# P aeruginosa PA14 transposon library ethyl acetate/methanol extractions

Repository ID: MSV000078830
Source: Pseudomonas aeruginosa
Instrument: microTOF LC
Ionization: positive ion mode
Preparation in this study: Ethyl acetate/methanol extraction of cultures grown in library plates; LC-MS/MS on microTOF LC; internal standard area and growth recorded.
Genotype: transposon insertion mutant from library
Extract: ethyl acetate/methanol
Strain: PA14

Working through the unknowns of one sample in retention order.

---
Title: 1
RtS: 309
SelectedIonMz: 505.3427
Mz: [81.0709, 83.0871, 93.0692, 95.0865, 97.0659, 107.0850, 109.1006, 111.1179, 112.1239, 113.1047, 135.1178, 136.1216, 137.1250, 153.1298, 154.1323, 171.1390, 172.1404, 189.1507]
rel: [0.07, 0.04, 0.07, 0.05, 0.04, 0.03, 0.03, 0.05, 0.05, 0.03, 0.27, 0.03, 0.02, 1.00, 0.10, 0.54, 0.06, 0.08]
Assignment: [M+H]+ of C26H48O9; probably Rha-C10-C10, CCCCCCCC(CC(=O)O)OC(=O)CC(CCCCCCC)OC1OC(C)C(O)C(O)C1O or a near isomer. Some main peaks are unassigned, so the spectrum may be mixed.

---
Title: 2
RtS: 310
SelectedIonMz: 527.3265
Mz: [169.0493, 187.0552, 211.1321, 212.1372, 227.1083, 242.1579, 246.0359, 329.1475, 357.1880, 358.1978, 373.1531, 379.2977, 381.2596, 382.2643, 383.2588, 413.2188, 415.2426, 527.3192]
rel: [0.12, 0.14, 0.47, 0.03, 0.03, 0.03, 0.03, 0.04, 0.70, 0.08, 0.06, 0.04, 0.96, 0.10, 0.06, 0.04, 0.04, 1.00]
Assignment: [M+Na]+ of C26H48O9; probably Rha-C10-C10, CCCCCCCC(CC(=O)O)OC(=O)CC(CCCCCCC)OC1OC(C)C(O)C(O)C1O or a near isomer. Class: Fatty Acyls.
Annotated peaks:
169.0493: C8H9O4+
381.2596: C20H38NaO5+
527.3192: C26H48NaO9+ precursor
Structure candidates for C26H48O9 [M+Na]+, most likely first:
Rha-C10-C10, CCCCCCCC(CC(=O)O)OC(=O)CC(CCCCCCC)OC1OC(C)C(O)C(O)C1O: 78%
none of these: 22%

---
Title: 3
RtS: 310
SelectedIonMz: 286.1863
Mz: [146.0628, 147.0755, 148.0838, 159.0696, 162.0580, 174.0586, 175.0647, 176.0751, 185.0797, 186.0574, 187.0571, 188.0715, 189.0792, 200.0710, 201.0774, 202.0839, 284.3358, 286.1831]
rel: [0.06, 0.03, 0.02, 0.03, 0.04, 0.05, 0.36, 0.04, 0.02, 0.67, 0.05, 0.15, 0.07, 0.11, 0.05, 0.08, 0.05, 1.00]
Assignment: Reads as calcium adduct ion (CaC15H29NNa+).

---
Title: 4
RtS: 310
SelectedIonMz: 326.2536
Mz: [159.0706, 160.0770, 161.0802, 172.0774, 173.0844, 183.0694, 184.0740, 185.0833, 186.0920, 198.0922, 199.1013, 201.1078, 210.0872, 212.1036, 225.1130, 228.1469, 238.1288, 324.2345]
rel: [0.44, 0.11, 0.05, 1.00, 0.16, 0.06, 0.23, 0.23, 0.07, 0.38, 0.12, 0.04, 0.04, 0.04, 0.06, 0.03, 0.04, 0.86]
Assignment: Likely formula C22H31NO ([M+H]+, ion C22H32NO+).
Annotated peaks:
160.0770: C10H10NO+
172.0774: C11H10NO+
184.0740: C12H10NO+
186.0920: C12H12NO+
198.0922: C13H12NO+
Structure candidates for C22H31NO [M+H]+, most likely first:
3-[(E)-dodec-1-enyl]-2-methyl-1H-quinolin-4-one, CCCCCCCCCCC=Cc1c(C)[nH]c2ccccc2c1=O: 14%
2-[(E)-tridec-4-enyl]-1H-quinolin-4-one, CCCCCCCCC=CCCCc1cc(=O)c2ccccc2[nH]1: 7%
2-[(Z)-dodec-5-enyl]-1-methylquinolin-4-one, CCCCCCC=CCCCCc1cc(=O)c2ccccc2n1C: 5%
2-[(E)-dodec-1-enyl]-1-methylquinolin-4-one, CCCCCCCCCCC=Cc1cc(=O)c2ccccc2n1C: 4%
1-ethyl-2-[(E)-undec-1-enyl]quinolin-4-one, CCCCCCCCCC=Cc1cc(=O)c2ccccc2n1CC: 3%
none of these: 67%

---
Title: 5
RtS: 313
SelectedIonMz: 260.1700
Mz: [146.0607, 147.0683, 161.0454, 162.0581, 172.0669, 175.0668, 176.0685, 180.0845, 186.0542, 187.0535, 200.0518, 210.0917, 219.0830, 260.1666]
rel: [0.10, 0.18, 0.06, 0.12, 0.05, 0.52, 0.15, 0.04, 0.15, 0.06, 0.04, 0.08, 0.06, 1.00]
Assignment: Reads as calcium adduct ion (CaC15H26N+). This scan alone may not settle the call.

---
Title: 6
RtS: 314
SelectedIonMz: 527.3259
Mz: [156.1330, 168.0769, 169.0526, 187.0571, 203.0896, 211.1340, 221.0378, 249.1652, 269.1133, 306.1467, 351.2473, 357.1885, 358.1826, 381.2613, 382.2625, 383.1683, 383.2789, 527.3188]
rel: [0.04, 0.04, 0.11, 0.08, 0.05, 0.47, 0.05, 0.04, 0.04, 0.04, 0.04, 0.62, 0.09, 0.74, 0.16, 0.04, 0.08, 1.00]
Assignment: [M+Na]+ of C26H48O9; probably Rha-C10-C10, CCCCCCCC(CC(=O)O)OC(=O)CC(CCCCCCC)OC1OC(C)C(O)C(O)C1O or a near isomer. Class: Fatty Acyls.
Annotated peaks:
187.0571: C6H12NaO5+
211.1340: C12H19O3+
249.1652: C19H21+
351.2473: C19H36NaO4+
381.2613: C20H38NaO5+
383.1683: C17H28NaO8+
527.3188: C26H48NaO9+ precursor
Structure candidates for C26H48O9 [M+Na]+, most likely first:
Rha-C10-C10, CCCCCCCC(CC(=O)O)OC(=O)CC(CCCCCCC)OC1OC(C)C(O)C(O)C1O: 77%
none of these: 23%

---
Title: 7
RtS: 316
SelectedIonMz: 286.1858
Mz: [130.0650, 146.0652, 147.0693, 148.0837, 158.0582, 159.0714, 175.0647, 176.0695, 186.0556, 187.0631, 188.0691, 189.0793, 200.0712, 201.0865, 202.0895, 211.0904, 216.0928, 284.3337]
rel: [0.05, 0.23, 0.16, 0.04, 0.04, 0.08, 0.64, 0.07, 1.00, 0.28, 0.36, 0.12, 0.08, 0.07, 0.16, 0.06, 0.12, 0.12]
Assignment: Reads as calcium adduct ion (CaC17H28N+).

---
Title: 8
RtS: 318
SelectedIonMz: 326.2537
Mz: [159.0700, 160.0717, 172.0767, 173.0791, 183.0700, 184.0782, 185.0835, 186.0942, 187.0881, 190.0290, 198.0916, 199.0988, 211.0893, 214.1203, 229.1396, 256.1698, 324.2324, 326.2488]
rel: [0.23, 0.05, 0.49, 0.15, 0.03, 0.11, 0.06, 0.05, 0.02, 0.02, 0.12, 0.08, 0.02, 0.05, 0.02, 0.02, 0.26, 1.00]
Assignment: Likely formula C22H31NO ([M+H]+, ion C22H32NO+).

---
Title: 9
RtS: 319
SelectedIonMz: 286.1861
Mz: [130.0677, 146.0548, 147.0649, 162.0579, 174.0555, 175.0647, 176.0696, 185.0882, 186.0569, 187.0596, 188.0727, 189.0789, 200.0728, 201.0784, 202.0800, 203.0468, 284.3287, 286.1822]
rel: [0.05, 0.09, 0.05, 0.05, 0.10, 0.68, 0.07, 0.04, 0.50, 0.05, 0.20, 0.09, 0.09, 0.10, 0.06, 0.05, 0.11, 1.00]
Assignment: Reads as calcium adduct ion (CaC15H29NNa+).

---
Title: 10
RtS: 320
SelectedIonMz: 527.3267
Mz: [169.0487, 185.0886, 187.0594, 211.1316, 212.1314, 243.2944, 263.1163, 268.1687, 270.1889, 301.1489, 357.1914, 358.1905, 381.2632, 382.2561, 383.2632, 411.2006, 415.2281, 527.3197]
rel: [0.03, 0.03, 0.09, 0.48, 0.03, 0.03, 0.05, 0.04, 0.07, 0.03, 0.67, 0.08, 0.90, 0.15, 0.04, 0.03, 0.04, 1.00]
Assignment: [M+Na]+ of C26H48O9; a weak lead is Rha-C10-C10, CCCCCCCC(CC(=O)O)OC(=O)CC(CCCCCCC)OC1OC(C)C(O)C(O)C1O or something close to it. This scan alone may not settle the call.
Structure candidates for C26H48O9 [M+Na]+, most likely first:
Rha-C10-C10, CCCCCCCC(CC(=O)O)OC(=O)CC(CCCCCCC)OC1OC(C)C(O)C(O)C1O: 56%
CCCCCCCCC(OC(=O)CC(CCCCCCC)OC1OC(C)C(O)C(O)C1O)C(=O)O: 3%
none of these: 41%

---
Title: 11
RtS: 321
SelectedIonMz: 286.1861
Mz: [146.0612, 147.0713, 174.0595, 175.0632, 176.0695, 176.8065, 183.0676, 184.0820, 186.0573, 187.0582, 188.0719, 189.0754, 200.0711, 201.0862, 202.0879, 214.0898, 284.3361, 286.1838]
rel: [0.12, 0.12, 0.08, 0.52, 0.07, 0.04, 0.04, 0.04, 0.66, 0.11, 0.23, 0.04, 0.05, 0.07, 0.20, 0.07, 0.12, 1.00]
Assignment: Reads as calcium adduct ion (CaC17H28N+).

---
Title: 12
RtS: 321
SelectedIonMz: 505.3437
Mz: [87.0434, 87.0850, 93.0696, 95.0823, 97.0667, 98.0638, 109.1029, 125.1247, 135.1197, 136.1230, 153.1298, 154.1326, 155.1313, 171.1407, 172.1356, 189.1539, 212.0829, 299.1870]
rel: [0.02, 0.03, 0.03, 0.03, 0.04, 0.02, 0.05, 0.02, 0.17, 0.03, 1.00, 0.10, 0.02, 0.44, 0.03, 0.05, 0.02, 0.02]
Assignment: Best ion formula, uncertain: C26H49O9+. This scan alone may not settle the call. Some main peaks are unassigned, so the spectrum may be mixed.

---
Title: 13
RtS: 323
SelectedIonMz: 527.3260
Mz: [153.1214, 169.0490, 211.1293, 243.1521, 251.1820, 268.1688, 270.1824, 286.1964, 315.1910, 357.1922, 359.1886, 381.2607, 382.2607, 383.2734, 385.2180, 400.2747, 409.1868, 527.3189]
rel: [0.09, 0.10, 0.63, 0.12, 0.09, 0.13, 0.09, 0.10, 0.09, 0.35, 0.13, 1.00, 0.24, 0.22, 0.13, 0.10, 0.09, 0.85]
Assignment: [M+Na]+ of C26H48O9; a weak lead is Rha-C10-C10, CCCCCCCC(CC(=O)O)OC(=O)CC(CCCCCCC)OC1OC(C)C(O)C(O)C1O or something close to it. This scan alone may not settle the call.
Annotated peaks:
211.1293: C10H20NaO3+
251.1820: C19H23+
381.2607: C20H38NaO5+
383.2734: C20H40NaO5+
527.3189: C26H48NaO9+ precursor
Structure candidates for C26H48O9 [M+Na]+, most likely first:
Rha-C10-C10, CCCCCCCC(CC(=O)O)OC(=O)CC(CCCCCCC)OC1OC(C)C(O)C(O)C1O: 56%
none of these: 44%

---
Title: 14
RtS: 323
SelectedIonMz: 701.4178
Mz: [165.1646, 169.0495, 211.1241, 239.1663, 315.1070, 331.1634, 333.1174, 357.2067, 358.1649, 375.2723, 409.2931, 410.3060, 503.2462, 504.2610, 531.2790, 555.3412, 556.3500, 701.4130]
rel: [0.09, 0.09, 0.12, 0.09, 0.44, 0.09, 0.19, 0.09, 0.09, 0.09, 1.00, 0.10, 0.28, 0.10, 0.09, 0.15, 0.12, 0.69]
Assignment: [M+Na]+ of C34H62O13; a weak lead is CCCCCCCCCC(CC(=O)O)OC(=O)CC(CCCCCCC)OC1OC(C)C(O)C(O)C1OC1OC(C)C(O)C(O)C1O or something close to it. Class: Fatty Acyls. This scan alone may not settle the call.
Annotated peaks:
165.1646: C12H21+
169.0495: C8H9O4+
239.1663: C14H23O3+
555.3412: C26H51O12+
701.4130: C34H62NaO13+ precursor
Structure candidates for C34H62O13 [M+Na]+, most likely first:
CCCCCCCCCC(CC(=O)O)OC(=O)CC(CCCCCCC)OC1OC(C)C(O)C(O)C1OC1OC(C)C(O)C(O)C1O: 34%
none of these: 66%

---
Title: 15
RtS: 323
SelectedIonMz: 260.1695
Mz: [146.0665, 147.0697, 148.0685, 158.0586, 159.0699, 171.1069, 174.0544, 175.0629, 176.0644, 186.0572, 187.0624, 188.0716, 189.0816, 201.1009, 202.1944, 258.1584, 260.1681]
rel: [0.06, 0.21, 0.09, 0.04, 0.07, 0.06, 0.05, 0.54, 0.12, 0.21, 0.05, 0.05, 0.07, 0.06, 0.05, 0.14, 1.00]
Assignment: Reads as calcium adduct ion (CaC15H26N+). This scan alone may not settle the call.

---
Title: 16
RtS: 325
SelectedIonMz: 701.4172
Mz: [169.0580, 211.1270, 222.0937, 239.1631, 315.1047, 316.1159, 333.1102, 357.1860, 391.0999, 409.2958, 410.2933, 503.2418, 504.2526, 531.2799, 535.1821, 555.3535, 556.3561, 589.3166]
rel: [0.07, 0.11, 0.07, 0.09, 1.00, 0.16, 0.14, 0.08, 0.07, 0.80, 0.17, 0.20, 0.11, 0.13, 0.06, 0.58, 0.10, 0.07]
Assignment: [M+Na]+ of C34H62O13; a weak lead is CCCCCCCCCC(CC(=O)O)OC(=O)CC(CCCCCCC)OC1OC(C)C(O)C(O)C1OC1OC(C)C(O)C(O)C1O or something close to it.
Annotated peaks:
503.2418: C22H40NaO11+
Structure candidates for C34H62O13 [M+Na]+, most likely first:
CCCCCCCCCC(CC(=O)O)OC(=O)CC(CCCCCCC)OC1OC(C)C(O)C(O)C1OC1OC(C)C(O)C(O)C1O: 38%
none of these: 62%

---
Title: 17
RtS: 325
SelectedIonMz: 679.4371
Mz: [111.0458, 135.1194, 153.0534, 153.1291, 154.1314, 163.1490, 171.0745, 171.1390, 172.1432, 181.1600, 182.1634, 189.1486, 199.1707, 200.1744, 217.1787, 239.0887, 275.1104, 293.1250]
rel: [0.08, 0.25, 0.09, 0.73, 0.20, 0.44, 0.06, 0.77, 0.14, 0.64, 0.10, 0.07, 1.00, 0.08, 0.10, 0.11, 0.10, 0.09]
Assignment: [M+H]+ of C34H62O13; a weak lead is CCCCCCCCCC(CC(=O)O)OC(=O)CC(CCCCCCC)OC1OC(C)C(O)C(O)C1OC1OC(C)C(O)C(O)C1O or something close to it.
Annotated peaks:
111.0458: C6H7O2+
153.0534: C8H9O3+
153.1291: C10H17O+
163.1490: C12H19+
171.1390: C10H19O2+
181.1600: C12H21O+
189.1486: C10H21O3+
199.1707: C12H23O2+
217.1787: C12H25O3+
239.0887: C12H15O5+
275.1104: C12H19O7+
293.1250: C12H21O8+
Structure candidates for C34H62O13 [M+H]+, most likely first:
CCCCCCCCCC(CC(=O)O)OC(=O)CC(CCCCCCC)OC1OC(C)C(O)C(O)C1OC1OC(C)C(O)C(O)C1O: 16%
CCCCCCCCCC(CC(=O)OC(CCCCCCC)CC(=O)O)OC1OC(C)C(O)C(O)C1OC1OC(C)C(O)C(O)C1O: 14%
CCCCCCCCCC(CC(=O)O)OC(=O)CC(CCCCCCC)OC1OC(C)C(O)C(OC2OC(C)C(O)C(O)C2O)C1O: 4%
none of these: 66%

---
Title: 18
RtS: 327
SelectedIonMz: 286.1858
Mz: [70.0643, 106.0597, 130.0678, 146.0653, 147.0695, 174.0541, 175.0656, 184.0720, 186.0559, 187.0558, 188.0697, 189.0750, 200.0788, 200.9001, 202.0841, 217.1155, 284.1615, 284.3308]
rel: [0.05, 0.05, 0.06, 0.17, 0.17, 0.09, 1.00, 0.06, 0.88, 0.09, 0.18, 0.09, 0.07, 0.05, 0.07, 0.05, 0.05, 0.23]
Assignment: Reads as calcium adduct ion (CaC17H28N+).

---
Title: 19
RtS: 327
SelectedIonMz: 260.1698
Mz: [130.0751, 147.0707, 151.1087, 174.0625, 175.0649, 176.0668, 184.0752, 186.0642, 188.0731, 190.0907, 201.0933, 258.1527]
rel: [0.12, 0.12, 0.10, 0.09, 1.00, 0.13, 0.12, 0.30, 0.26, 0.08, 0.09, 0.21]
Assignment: Reads as calcium adduct ion (CaC15H26N+). This scan alone may not settle the call.

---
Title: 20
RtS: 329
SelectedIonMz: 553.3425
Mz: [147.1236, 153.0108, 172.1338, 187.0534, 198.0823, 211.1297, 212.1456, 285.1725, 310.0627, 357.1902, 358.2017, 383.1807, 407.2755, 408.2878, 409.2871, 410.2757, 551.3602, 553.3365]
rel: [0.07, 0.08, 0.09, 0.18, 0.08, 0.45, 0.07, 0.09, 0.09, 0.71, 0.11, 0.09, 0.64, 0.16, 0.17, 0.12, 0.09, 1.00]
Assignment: Likely formula C28H50O9 ([M+Na]+, ion C28H50NaO9+). This scan alone may not settle the call.
Annotated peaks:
211.1297: C10H20NaO3+
285.1725: C15H25O5+
407.2755: C22H40NaO5+
553.3365: C28H50NaO9+ precursor
Structure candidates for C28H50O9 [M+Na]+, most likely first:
CCCCCCC=CCC(CC(=O)OC(CCCCCCC)CC(=O)O)OC1OC(C)C(O)C(O)C1O: 16%
CCCCCCCC=CC(CC(=O)O)OC(=O)CC(CCCCCCC)OC1OC(C)C(O)C(O)C1O (in silico): 5%
none of these: 79%

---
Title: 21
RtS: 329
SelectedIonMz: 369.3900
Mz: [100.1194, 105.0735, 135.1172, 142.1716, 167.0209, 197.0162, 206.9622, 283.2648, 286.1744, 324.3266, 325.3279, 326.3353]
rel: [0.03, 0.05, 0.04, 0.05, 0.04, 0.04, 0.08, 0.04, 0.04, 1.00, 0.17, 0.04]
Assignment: Best ion formula, uncertain: C23H49N2O+.
Annotated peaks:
324.3266: C21H42NO+
Structure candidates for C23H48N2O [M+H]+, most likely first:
Stearamidopropyl dimethylamine, CCCCCCCCCCCCCCCCCC(=O)NCCCN(C)C: 22%
N-[3-(dimethylamino)propyl]-16-methylheptadecanamide, CC(C)CCCCCCCCCCCCCCC(=O)NCCCN(C)C: 15%
none of these: 63%

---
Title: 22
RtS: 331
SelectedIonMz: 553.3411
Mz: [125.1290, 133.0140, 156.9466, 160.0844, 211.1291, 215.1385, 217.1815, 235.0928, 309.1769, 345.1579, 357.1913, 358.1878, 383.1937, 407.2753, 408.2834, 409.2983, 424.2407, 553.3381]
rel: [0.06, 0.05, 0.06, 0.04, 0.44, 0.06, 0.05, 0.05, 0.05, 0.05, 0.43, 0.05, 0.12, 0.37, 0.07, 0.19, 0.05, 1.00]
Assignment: Likely formula C28H50O9 ([M+Na]+, ion C28H50NaO9+). This scan alone may not settle the call.
Annotated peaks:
133.0140: C4H5O5+
211.1291: C10H20NaO3+
215.1385: C13H20NaO+
217.1815: C12H25O3+
235.0928: C11H16NaO4+
345.1579: C16H25O8+
407.2753: C22H40NaO5+
409.2983: C24H41O5+
553.3381: C28H50NaO9+ precursor
Structure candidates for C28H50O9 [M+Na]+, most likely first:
CCCCCCC=CCC(CC(=O)OC(CCCCCCC)CC(=O)O)OC1OC(C)C(O)C(O)C1O: 16%
CCCCCCCC=CC(CC(=O)O)OC(=O)CC(CCCCCCC)OC1OC(C)C(O)C(O)C1O (in silico): 5%
none of these: 79%

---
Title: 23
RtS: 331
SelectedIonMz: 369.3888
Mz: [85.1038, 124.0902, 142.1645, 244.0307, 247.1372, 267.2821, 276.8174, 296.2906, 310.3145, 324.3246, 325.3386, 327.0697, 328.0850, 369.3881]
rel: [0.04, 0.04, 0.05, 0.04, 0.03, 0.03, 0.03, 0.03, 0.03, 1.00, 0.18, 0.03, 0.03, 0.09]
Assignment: [M+H]+ of C23H48N2O; probably Stearamidopropyl dimethylamine, CCCCCCCCCCCCCCCCCC(=O)NCCCN(C)C or a near isomer. This scan alone may not settle the call.
Annotated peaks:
324.3246: C21H42NO+
369.3881: C23H49N2O+ precursor
Structure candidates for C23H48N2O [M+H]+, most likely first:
Stearamidopropyl dimethylamine, CCCCCCCCCCCCCCCCCC(=O)NCCCN(C)C: 75%
none of these: 25%

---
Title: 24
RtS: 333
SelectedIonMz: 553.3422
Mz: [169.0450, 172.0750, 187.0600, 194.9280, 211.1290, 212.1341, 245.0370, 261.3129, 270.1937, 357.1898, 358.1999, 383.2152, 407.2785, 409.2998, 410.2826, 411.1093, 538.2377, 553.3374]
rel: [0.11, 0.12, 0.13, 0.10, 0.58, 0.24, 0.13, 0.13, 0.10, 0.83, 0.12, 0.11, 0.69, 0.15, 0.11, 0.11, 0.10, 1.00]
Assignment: Likely formula C28H50O9 ([M+Na]+, ion C28H50NaO9+). This scan alone may not settle the call.
Annotated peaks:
187.0600: C8H11O5+
211.1290: C10H20NaO3+
553.3374: C28H50NaO9+ precursor
Structure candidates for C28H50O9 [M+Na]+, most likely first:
CCCCCCC=CCC(CC(=O)OC(CCCCCCC)CC(=O)O)OC1OC(C)C(O)C(O)C1O: 15%
CCCCCCCC=CC(CC(=O)O)OC(=O)CC(CCCCCCC)OC1OC(C)C(O)C(O)C1O (in silico): 5%
none of these: 80%

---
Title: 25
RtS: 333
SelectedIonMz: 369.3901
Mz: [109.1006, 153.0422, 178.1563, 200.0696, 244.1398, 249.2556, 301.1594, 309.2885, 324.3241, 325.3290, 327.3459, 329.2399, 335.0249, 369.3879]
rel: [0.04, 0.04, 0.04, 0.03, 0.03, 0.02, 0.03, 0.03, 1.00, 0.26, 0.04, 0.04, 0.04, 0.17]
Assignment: [M+H]+ of C23H48N2O; a weak lead is Stearamidopropyl dimethylamine, CCCCCCCCCCCCCCCCCC(=O)NCCCN(C)C or something close to it. Class: Fatty Acyls.
Annotated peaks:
324.3241: C21H42NO+
369.3879: C23H49N2O+ precursor
Structure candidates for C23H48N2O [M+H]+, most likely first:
Stearamidopropyl dimethylamine, CCCCCCCCCCCCCCCCCC(=O)NCCCN(C)C: 67%
none of these: 33%
